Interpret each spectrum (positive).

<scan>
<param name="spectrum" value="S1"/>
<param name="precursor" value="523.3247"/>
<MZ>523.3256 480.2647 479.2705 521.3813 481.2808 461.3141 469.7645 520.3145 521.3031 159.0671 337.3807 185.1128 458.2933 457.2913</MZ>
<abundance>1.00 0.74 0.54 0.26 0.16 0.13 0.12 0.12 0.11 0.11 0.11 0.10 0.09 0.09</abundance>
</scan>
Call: Best ion formula, uncertain: C27H48NaO8+. This ion alone may not settle the call. tR 469 s.

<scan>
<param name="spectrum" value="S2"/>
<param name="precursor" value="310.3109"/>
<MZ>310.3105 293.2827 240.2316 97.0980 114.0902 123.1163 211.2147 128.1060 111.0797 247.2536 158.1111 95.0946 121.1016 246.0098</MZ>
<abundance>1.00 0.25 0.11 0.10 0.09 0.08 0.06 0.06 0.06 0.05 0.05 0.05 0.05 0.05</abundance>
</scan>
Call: Tentatively the lipid FA 20:1 amide (C20H39NO, [M+H]+). tR 472 s.

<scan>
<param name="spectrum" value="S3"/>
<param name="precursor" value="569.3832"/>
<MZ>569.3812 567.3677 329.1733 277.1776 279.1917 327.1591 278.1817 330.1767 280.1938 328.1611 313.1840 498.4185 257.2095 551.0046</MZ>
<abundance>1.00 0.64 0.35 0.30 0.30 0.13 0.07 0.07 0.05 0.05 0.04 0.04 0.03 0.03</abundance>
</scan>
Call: Best ion formula, uncertain: C35H53O6+. A better scan would help confirm this. tR 472 s.

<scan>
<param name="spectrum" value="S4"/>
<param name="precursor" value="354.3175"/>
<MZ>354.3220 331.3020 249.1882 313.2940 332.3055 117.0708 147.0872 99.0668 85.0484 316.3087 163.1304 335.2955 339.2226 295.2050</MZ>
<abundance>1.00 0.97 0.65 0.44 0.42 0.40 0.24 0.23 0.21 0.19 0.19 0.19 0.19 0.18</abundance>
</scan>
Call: Fragments with one fitting formula: 117.0708 C9H9+. No confident formula. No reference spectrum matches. tR 476 s.

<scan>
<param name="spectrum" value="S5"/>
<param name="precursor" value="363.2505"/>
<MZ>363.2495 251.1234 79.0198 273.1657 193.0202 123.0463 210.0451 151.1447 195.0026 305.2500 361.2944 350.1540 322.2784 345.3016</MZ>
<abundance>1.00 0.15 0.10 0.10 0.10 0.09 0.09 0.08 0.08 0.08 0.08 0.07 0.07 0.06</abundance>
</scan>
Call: Best ion formula, uncertain: C20H36NaO4+. tR 472 s.

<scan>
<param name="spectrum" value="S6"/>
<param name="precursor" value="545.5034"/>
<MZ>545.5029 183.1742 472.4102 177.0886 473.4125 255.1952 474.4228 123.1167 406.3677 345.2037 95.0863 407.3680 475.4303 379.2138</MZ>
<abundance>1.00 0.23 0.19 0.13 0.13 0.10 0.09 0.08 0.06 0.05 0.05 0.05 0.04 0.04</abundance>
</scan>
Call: Fragments with one fitting formula: 123.1167 C9H15+, 95.0863 C7H11+. No confident formula. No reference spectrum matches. tR 477 s.

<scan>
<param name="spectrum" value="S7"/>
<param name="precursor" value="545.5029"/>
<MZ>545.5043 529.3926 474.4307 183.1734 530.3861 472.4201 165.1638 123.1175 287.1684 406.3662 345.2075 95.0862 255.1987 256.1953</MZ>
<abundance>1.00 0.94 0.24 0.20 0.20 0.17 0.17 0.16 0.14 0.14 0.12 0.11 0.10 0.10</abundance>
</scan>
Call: Fragments with one fitting formula: 165.1638 C12H21+, 123.1175 C9H15+, 95.0862 C7H11+. No confident formula. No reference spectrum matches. tR 472 s.

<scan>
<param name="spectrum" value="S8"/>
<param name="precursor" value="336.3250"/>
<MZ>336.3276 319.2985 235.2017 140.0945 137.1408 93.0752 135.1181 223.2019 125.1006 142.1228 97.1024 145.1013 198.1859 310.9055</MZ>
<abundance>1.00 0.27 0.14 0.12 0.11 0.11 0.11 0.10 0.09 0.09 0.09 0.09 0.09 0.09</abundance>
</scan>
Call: Tentatively the lipid FA 22:2 amide (C22H41NO, [M+H]+). tR 476 s.

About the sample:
Source: Homo sapiens
Instrument: maXis
Extract: methanol-water (4:1)
Clinical group: severe dental caries
Method: C18 reverse phase, ESI positive, maXis
Dentition stage: Mixed
Material: saliva
Project: Children Saliva
Repository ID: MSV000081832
